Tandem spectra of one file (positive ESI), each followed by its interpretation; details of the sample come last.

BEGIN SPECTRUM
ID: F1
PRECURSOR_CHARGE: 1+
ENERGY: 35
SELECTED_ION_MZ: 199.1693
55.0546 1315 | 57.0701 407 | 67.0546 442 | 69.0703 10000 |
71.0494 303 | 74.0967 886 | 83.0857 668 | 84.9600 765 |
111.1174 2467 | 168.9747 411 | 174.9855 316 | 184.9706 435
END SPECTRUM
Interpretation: C12H23O2+; most likely C12H22O2 as [M+H]+. No structure assigned. Confidence 0.87. Observed at 1.2 min.
Peak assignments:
55.0546 = C4H7+ loss of C8H16O2
57.0701 = C4H9+ loss of C8H14O2
67.0546 = C5H7+ loss of C7H16O2
69.0703 = C5H9+ loss of C7H14O2
83.0857 = C6H11+ loss of C6H12O2
111.1174 = C8H15+ loss of C4H8O2

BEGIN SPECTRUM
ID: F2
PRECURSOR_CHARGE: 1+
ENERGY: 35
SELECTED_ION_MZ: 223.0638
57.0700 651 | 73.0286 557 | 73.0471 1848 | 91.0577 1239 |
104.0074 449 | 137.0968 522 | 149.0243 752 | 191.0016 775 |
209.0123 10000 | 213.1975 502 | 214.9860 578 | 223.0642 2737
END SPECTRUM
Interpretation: Likely metal adduct ion. Confidence 0.55. Observed at 1.2 min.

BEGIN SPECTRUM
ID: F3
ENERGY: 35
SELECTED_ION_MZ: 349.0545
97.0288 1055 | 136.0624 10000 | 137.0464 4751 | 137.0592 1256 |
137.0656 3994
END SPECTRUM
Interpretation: Ion formula C10H14N4O8P+; adduct and structure open. A better scan would help confirm this. The spectrum may be mixed. Observed at 1.3 min.

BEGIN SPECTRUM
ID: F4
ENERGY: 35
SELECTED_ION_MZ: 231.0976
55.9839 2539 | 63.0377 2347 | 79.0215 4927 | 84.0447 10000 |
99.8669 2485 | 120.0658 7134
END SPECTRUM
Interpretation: Tentative composition C9H15N2O5+. Confidence 0.83. Observed at 1.3 min.
Possible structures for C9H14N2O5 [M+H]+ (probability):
CC(O)C(NC(=O)C1CCC(=O)N1)C(=O)O 0.16
COC(=O)C(CO)NC(=O)C1CCC(=O)N1 0.04
other 0.80
Peak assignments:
84.0447 = C4H6NO+ loss of C5H9NO4
120.0658 = C4H10NO3+ loss of C5H5NO2

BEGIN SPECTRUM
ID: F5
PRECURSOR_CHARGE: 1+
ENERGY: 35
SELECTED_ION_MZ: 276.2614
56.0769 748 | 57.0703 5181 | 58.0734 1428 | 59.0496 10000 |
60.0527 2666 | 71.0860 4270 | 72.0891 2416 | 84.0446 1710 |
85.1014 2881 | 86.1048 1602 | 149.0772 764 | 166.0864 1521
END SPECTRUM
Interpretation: C16H35O3+; most likely C16H34O3 as [M+H]+. No structure assigned. What was isolated is the M+1 isotope of that ion. Confidence 0.92. Observed at 1.2 min.

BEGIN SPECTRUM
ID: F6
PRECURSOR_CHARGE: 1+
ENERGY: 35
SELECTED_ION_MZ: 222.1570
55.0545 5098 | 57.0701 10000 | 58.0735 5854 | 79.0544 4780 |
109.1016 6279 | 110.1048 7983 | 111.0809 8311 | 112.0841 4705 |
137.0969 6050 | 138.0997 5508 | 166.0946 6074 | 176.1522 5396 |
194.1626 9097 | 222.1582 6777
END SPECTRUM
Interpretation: Ion formula C14H21O2+; adduct and structure open. What was isolated is the M+1 isotope of that ion. Observed at 1.1 min.

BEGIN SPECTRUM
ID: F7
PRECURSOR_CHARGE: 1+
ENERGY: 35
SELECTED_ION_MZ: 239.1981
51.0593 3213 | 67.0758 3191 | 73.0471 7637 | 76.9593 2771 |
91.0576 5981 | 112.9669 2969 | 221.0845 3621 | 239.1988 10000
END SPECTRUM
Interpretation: Likely siloxane background ion. A better scan would help confirm this. Confidence 0.93. Observed at 1.2 min.

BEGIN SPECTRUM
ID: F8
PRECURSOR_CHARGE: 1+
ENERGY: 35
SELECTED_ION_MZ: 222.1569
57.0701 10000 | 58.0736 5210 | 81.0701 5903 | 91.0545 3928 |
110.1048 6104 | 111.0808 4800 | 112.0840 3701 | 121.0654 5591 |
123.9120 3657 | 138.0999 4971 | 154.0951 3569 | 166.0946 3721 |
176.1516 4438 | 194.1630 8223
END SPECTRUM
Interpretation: Ion formula C14H21O2+; adduct and structure open. What was isolated is the M+1 isotope of that ion. Observed at 1.2 min.

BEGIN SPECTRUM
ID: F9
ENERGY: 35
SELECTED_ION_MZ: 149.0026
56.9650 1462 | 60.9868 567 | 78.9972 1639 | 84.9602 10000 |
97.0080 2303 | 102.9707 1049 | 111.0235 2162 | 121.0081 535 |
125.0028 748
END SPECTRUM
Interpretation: Probably not a sample metabolite as such: calcium adduct ion, CaC5H5N2O+. Confidence 0.70. The spectrum may be mixed. Observed at 1.3 min.

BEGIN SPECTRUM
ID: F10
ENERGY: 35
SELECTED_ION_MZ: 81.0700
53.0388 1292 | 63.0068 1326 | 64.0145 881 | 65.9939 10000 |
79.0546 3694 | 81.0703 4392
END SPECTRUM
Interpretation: Tentative composition C6H9+. A better scan would help confirm this. Observed at 1.2 min.

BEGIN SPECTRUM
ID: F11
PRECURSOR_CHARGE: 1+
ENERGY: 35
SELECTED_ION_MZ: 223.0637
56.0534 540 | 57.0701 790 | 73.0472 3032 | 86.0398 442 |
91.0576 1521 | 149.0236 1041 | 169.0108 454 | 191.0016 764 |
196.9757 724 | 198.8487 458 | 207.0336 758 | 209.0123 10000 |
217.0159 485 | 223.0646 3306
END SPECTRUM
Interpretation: Likely metal adduct ion. Confidence 0.55. Observed at 1.3 min.

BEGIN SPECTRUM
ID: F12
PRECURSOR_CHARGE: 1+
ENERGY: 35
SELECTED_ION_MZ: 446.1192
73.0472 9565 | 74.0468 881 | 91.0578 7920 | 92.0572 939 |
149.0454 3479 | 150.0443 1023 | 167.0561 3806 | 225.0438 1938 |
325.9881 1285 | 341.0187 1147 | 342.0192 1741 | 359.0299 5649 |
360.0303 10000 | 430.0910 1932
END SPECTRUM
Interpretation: Likely siloxane background ion. Confidence 0.95. Observed at 1.3 min.

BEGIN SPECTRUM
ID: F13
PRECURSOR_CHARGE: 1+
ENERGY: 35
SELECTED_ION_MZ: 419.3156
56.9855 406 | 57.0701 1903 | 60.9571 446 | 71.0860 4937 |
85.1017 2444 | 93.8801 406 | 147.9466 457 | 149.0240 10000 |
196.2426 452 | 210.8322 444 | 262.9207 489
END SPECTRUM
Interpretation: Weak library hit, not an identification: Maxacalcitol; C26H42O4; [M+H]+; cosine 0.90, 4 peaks. Tentative formulas, best first: C26H43O4+ (64% of fragment height). Top candidate: [M+H]+ of C26H42O4. If C26H43O4+: peaks explained: 149.0240 C8H5O3+, 85.1017 C6H13+, 71.0860 C5H11+, 57.0701 C4H9+. Observed at 1.2 min.

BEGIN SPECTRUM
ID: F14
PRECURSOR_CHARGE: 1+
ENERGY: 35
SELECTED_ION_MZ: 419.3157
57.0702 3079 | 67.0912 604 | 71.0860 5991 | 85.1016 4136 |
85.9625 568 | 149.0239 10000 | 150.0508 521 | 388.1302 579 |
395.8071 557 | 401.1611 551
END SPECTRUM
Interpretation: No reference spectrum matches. Tentative formulas, best first: C26H43O4+ (68% of fragment height). Top candidate: [M+H]+ of C26H42O4. If C26H43O4+: fragments: 149.0239 C8H5O3+, 85.1016 C6H13+, 71.0860 C5H11+, 57.0702 C4H9+. Observed at 1.2 min.

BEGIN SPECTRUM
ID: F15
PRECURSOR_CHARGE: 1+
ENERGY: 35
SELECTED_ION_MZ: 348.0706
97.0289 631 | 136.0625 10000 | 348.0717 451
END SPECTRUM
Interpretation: Tentatively adenosine 5'-monophosphate, Nc1ncnc2c1ncn2C1OC(COP(=O)(O)O)C(O)C1O or a related isomer (C10H14N5O7P, [M+H]+). Confidence 0.57. Observed at 1.1 min.
Possible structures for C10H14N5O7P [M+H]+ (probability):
adenosine 5'-monophosphate, Nc1ncnc2c1ncn2C1OC(COP(=O)(O)O)C(O)C1O 0.40
2'-Adenylic acid, Nc1ncnc2c1ncn2C1OC(CO)C(O)C1OP(=O)(O)O 0.15
7-(5-O-phosphono-ribofuranosyl)-7H-purin-2-amine, N=c1nc2ncn(C3OC(COP(=O)(O)O)C(O)C3O)c2c[nH]1 0.04
3'-AMP, Nc1ncnc2c1ncn2C1OC(CO)C(OP(=O)(O)O)C1O 0.04
Alpha-adenosine monophosphate, Nc1ncnc2ncn(C3OC(COP(=O)(O)O)C(O)C3O)c12 0.04
other 0.33
Peak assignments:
97.0289 = C5H5O2+
136.0625 = C5H6N5+
348.0717 = C10H15N5O7P+ precursor

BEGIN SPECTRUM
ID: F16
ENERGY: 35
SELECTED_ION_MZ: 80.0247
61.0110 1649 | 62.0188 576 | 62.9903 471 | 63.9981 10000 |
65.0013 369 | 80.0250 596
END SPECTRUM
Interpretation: [M+H]+ of C2H6OS, probably Dimethyl sulfoxide, C[S+](C)[O-]. What was isolated is the M+1 isotope of that ion. Confidence 0.84. The spectrum may be mixed. Observed at 1.2 min.

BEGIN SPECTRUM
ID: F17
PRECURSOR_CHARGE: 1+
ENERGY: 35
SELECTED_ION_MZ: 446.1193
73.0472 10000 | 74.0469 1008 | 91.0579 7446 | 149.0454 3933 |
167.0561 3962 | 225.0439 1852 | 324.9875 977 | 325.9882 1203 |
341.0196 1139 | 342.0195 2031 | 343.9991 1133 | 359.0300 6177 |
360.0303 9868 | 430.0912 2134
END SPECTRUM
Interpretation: Likely siloxane background ion. Confidence 0.95. Observed at 1.2 min.

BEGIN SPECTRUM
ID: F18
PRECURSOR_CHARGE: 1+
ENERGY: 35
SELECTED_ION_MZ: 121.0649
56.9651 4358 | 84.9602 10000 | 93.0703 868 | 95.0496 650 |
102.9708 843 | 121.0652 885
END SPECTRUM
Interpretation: Tentative composition C8H9O+. This spectrum alone may not be enough to confirm it. Much of the strong signal is not assigned to this ion. The spectrum may be mixed. Observed at 1.3 min.

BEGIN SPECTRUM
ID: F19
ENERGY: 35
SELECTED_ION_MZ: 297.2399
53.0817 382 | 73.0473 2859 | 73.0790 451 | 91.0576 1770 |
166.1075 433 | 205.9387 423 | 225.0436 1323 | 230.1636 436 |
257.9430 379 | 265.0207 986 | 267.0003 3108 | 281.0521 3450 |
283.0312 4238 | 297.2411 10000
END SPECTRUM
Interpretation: Ion formula C16H34NaO3+; adduct and structure open. This ion alone may not settle the call. Much of the strong signal is not assigned to this ion. The spectrum may be mixed. Observed at 1.2 min.

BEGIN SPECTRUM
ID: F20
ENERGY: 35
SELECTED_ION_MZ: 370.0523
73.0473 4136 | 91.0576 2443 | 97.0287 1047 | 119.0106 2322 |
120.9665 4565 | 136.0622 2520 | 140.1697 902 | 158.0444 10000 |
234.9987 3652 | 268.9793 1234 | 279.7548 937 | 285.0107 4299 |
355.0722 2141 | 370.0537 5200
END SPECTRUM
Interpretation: Tentatively adenosine 5'-monophosphate, Nc1ncnc2c1ncn2C1OC(COP(=O)(O)O)C(O)C1O (C10H14N5O7P, [M+Na]+). Likely class: Purine nucleotides. Confidence 0.58. Observed at 1.2 min.
Possible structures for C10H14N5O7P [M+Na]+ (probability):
adenosine 5'-monophosphate, Nc1ncnc2c1ncn2C1OC(COP(=O)(O)O)C(O)C1O 0.58
3'-AMP, Nc1ncnc2c1ncn2C1OC(CO)C(OP(=O)(O)O)C1O 0.04
N=c1ncn(C2OC(COP(=O)(O)O)C(O)C2O)c2nc[nH]c12 0.04
9-(5-O-phosphono-ribofuranosyl)-9H-purin-2-amine, Nc1ncc2ncn(C3OC(COP(=O)(O)O)C(O)C3O)c2n1 0.03
other 0.31
Peak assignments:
97.0287 = C5H5O2+
119.0106 = C5H4NaO2+
136.0622 = C5H6N5+
158.0444 = C5H5N5Na+
370.0537 = C10H14N5NaO7P+ precursor

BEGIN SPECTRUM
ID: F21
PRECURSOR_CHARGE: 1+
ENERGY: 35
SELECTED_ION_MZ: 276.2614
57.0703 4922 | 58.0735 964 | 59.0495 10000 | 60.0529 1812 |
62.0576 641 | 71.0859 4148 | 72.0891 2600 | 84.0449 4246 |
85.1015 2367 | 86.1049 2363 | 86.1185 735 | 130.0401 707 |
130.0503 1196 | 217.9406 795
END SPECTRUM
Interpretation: C16H35O3+; most likely C16H34O3 as [M+H]+. No structure assigned. What was isolated is the M+1 isotope of that ion. Confidence 0.92. Observed at 1.2 min.

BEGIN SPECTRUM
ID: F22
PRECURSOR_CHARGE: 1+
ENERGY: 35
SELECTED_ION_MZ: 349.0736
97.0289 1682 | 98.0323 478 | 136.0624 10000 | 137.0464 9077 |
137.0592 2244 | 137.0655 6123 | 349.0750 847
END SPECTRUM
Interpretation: Tentatively adenosine 5'-monophosphate, Nc1ncnc2c1ncn2C1OC(COP(=O)(O)O)C(O)C1O or a related isomer (C10H14N5O7P, [M+H]+). What was isolated is the M+1 isotope of that ion. Confidence 0.58. Observed at 1.2 min.

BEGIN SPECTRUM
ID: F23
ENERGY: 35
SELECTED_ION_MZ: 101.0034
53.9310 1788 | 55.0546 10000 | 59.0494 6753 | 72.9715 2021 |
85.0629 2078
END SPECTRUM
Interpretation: Ion formula C2H6NaOS+; adduct and structure open. This ion alone may not settle the call. Much of the strong signal is not assigned to this ion. Observed at 1.2 min.

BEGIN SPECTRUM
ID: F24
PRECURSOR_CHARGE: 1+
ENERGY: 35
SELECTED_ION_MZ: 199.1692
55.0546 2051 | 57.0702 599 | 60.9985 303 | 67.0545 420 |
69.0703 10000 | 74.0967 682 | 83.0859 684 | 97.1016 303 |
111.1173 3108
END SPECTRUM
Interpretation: C12H23O2+; most likely C12H22O2 as [M+H]+. No structure assigned. Confidence 0.87. Observed at 1.2 min.
Peak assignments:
55.0546 = C4H7+ loss of C8H16O2
57.0702 = C4H9+ loss of C8H14O2
67.0545 = C5H7+ loss of C7H16O2
69.0703 = C5H9+ loss of C7H14O2
83.0859 = C6H11+ loss of C6H12O2
111.1173 = C8H15+ loss of C4H8O2

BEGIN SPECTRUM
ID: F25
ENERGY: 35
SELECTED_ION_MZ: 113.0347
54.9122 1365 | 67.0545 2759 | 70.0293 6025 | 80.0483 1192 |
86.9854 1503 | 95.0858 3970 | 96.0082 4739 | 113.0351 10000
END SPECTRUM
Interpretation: Ion formula C4H5N2O2+; adduct and structure open. A better scan would help confirm this. Observed at 1.3 min.

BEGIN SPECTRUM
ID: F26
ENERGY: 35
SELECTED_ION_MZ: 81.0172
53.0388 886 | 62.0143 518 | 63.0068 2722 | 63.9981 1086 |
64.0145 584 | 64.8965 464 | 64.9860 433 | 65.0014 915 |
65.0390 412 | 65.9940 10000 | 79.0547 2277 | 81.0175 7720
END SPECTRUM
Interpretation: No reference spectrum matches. No formula scored well. The spectrum may be mixed. Observed at 1.1 min.

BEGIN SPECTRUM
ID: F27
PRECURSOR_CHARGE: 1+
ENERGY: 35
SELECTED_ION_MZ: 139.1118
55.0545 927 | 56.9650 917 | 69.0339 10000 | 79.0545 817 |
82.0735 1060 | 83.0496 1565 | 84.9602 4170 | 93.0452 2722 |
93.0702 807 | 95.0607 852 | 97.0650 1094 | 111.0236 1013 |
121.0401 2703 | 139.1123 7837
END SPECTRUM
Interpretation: C9H15O+; most likely C9H14O as [M+H]+. No structure assigned. Confidence 0.82. Observed at 1.3 min.
Possible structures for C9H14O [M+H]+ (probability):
Isophorone, CC1=CC(=O)CC(C)(C)C1 0.48
3,4,5-trimethylcyclohex-2-en-1-one, CC1=CC(=O)CC(C)C1C 0.09
3,5-dimethylcyclohept-2-en-1-one, CC1=CC(=O)CCC(C)C1 0.05
5-ethyl-3-methylcyclohex-2-en-1-one, CCC1CC(=O)C=C(C)C1 0.05
other 0.33
Peak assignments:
55.0545 = C4H7+ loss of C5H8O
69.0339 = C4H5O+ loss of C5H10
79.0545 = C6H7+ loss of C3H8O
83.0496 = C5H7O+ loss of C4H8
93.0702 = C7H9+ loss of C2H6O
97.0650 = C6H9O+ loss of C3H6
139.1123 = C9H15O+ precursor

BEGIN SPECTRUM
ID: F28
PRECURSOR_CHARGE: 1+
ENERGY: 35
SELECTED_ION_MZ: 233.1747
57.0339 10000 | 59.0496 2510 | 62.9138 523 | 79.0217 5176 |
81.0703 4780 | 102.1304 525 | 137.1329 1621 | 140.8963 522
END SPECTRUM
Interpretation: Tentative composition C12H25O4+. Confidence 0.86. Observed at 1.2 min.
Peak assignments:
57.0339 = C3H5O+ loss of C9H20O3
59.0496 = C3H7O+ loss of C9H18O3
81.0703 = C6H9+ loss of C6H16O4
137.1329 = C10H17+ loss of C2H8O4

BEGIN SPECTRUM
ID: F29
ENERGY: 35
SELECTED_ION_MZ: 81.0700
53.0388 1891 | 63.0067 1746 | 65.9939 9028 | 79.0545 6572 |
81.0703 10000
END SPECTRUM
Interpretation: Tentative composition C6H9+. A better scan would help confirm this. Observed at 1.3 min.

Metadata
Source: Vibrio cholerae
Instrument: Thermo Fusion Orbitrap
Material: bacterial cells
Method: rp pos
Strain: N16961 background
Sample: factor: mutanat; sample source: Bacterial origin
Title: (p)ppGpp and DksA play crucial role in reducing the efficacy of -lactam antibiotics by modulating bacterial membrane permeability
